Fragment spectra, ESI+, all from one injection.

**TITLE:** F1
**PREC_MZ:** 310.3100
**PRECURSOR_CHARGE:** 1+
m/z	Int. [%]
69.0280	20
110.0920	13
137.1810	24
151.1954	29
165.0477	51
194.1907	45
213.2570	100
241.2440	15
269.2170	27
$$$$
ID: C20H40NO+; most likely C20H39NO as [M+H]+. No structure assigned. Much of the strong signal is not assigned to this ion. Retention 34.1 min.

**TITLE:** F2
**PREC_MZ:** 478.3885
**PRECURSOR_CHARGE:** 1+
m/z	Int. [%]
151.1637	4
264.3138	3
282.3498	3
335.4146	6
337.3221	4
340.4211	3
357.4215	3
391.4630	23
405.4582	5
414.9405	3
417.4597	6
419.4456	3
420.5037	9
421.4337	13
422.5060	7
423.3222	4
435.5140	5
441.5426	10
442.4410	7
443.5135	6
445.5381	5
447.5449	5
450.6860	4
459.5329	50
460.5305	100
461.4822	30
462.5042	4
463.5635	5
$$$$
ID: Best ion formula, uncertain: C29H52NO4+. This scan alone may not settle the call. Retention 33.9 min.

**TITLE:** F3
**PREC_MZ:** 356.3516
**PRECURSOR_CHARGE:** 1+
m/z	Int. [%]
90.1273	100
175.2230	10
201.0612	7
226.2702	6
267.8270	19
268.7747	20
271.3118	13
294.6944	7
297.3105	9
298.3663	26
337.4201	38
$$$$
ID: Best ion formula, uncertain: C22H46NO2+. Much of the strong signal is not assigned to this ion. Retention 33.7 min.

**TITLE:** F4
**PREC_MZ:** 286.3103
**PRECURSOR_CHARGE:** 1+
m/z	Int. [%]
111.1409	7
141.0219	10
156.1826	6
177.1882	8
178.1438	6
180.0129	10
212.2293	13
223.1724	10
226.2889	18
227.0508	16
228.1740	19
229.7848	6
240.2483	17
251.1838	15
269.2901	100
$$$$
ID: Best ion formula, uncertain: C18H40NO+. This scan alone may not settle the call. Retention 33.9 min.

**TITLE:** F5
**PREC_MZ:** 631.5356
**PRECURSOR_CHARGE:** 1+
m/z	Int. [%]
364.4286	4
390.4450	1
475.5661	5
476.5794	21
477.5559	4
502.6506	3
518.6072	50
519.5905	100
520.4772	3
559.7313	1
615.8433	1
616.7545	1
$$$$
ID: Likely inorganic or metal-containing ion. This scan alone may not settle the call. Retention 34.1 min.

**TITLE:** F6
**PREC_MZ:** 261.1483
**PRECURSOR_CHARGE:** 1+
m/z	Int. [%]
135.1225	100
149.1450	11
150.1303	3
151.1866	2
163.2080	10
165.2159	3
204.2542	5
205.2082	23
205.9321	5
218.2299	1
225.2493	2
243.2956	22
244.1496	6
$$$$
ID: Ion formula C16H21O3+; adduct and structure open. This scan alone may not settle the call. Much of the strong signal is not assigned to this ion. Retention 34.0 min.

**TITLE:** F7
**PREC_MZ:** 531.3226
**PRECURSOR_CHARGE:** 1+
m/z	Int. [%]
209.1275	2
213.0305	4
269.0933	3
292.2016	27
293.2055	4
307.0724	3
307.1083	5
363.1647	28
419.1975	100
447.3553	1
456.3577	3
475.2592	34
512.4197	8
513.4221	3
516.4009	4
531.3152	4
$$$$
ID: Best ion formula, uncertain: C31H48O5P+. Retention 34.1 min.
Assigned peaks: 475.2592 C27H40O5P+ (C4H8 lost) | 419.1975 C23H32O5P+ | 307.1083 C16H20O4P+ | 213.0305 C9H10O4P+

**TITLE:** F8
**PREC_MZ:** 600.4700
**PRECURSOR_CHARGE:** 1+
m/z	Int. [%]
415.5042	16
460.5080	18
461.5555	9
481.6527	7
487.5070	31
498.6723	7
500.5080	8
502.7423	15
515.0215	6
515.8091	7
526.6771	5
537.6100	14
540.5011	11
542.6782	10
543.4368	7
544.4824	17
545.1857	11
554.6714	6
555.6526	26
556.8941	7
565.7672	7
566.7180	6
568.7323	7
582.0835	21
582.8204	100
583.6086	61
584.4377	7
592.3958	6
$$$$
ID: Best ion formula, uncertain: C34H67NO5P+. This scan alone may not settle the call. Retention 34.0 min.

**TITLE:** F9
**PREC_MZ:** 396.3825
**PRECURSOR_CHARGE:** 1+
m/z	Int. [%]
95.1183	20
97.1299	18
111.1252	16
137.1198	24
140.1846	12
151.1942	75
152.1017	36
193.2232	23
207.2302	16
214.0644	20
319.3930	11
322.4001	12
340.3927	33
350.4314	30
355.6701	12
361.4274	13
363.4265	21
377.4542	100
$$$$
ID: Ion formula C25H50NO2+; adduct and structure open. This scan alone may not settle the call. Much of the strong signal is not assigned to this ion. Retention 33.6 min.

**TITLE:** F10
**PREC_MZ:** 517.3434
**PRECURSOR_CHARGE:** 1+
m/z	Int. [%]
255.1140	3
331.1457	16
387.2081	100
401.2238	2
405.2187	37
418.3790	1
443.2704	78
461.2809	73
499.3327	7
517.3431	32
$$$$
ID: Neutral losses: C4H8 to 461.2809. Candidate ion formulas, none certain: C31H50O4P+ (100% of fragment height); C33H45N2O3+ (98% of fragment height). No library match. Retention 34.0 min.

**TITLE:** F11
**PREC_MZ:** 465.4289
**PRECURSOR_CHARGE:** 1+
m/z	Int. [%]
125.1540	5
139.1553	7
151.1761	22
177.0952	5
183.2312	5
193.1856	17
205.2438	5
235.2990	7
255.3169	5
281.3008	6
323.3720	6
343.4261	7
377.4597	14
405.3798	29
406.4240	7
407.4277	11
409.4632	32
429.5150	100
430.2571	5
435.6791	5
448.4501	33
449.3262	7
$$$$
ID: Ion formula C30H57O3+; adduct and structure open. This scan alone may not settle the call. Much of the strong signal is not assigned to this ion. Retention 33.6 min.

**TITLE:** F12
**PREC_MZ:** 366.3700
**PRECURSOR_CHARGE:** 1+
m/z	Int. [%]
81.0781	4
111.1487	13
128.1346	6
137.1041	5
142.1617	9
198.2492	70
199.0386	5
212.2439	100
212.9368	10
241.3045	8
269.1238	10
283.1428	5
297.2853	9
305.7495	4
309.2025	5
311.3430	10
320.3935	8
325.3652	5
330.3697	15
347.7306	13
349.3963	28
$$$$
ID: Ion formula C24H48NO+; adduct and structure open. This scan alone may not settle the call. Much of the strong signal is not assigned to this ion. Retention 34.0 min.

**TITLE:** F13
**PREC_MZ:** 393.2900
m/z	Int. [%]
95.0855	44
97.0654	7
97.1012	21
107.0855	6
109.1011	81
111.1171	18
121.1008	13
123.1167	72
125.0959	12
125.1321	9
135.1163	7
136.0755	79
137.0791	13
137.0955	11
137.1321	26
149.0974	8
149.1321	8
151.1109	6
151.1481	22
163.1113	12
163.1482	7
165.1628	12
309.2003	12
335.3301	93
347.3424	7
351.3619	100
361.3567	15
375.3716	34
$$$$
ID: Small ions: 163.1482 C12H19+, 151.1481 C11H19+, 149.1321 C11H17+, 137.1321 C10H17+, 125.1321 C9H17+, 123.1167 C9H15+, 121.1008 C9H13+, 111.1171 C8H15+, 109.1011 C8H13+, 107.0855 C8H11+, 97.1012 C7H13+, 95.0855 C7H11+. No confident formula. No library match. Retention 33.9 min.

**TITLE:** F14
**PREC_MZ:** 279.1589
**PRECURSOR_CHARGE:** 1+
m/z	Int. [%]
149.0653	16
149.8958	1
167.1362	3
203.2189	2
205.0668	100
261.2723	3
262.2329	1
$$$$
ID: Best ion formula, uncertain: C16H23O4+. This scan alone may not settle the call. Much of the strong signal is not assigned to this ion. Retention 33.7 min.

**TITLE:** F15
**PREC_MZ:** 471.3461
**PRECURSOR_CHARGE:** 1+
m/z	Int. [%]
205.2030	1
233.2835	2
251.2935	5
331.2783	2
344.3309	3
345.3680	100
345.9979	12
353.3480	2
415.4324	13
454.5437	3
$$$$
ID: Best ion formula, uncertain: C30H47O4+. This scan alone may not settle the call. Much of the strong signal is not assigned to this ion. Retention 33.7 min.

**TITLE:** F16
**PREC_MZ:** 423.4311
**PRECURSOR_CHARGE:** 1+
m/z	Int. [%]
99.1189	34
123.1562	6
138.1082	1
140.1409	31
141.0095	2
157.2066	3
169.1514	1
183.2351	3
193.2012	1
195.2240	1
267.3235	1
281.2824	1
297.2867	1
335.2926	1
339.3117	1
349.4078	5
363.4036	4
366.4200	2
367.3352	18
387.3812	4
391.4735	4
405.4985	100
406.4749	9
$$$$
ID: Best ion formula, uncertain: C27H55N2O+. This scan alone may not settle the call. Much of the strong signal is not assigned to this ion. Retention 34.1 min.

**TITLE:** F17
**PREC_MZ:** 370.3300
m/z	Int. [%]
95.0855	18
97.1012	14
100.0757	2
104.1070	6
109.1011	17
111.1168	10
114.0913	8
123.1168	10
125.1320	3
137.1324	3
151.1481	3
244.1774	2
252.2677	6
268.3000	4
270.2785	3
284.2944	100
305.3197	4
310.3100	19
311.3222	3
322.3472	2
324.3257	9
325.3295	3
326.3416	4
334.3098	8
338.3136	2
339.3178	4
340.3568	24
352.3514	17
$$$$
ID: C22H44NO3+; most likely C22H43NO3 as [M+H]+. No structure assigned. Retention 33.6 min.
Assigned peaks: 334.3098 C22H40NO+ (2 H2O lost) | 324.3257 C21H42NO+ (CH2O2 lost) | 310.3100 C20H40NO+ (C2H4O2 lost) | 284.2944 C18H38NO+ (C4H6O2 lost) | 268.3000 C18H38N+ | 252.2677 C17H34N+ | 123.1168 C9H15+ | 114.0913 C6H12NO+ | 111.1168 C8H15+ | 109.1011 C8H13+ | 104.1070 C5H14NO+ | 97.1012 C7H13+ | 95.0855 C7H11+

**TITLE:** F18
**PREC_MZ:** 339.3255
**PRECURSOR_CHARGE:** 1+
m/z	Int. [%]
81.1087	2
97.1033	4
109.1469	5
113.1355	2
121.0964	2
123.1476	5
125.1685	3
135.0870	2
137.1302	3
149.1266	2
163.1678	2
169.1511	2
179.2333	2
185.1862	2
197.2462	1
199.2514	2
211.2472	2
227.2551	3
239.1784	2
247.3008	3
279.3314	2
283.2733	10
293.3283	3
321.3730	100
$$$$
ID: Ion formula C22H43O2+; adduct and structure open. This scan alone may not settle the call. Much of the strong signal is not assigned to this ion. Retention 33.7 min.

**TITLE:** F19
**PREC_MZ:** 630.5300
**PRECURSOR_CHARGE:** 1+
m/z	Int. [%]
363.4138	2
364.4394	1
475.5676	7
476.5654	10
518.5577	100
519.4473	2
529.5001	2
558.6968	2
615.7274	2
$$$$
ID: Likely inorganic or metal-containing ion. This scan alone may not settle the call. Retention 34.1 min.

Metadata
Sample origin: Homo sapiens
Instrument: LTQ Orbitrap Velos
Study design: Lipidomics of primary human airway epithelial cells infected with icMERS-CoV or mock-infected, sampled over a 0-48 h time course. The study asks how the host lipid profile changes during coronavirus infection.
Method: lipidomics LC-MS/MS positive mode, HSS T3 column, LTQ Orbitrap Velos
Time: 36 h
Treatment: mock infection
Material: primary human airway epithelial cells
Project: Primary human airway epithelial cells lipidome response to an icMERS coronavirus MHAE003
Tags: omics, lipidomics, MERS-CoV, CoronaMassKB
